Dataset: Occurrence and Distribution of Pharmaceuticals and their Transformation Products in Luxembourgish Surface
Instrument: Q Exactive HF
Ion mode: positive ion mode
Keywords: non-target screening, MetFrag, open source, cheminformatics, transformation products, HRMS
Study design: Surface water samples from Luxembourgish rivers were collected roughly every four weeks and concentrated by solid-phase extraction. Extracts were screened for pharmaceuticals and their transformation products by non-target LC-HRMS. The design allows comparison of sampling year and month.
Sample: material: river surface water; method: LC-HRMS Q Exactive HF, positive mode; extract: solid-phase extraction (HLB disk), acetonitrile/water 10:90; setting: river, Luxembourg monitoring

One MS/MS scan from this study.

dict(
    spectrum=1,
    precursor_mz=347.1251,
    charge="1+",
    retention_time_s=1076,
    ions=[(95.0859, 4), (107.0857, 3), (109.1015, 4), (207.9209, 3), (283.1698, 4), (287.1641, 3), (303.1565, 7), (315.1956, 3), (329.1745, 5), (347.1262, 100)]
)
By mass alone: 109.1015 C8H13+, 107.0857 C8H11+, 95.0859 C7H11+.
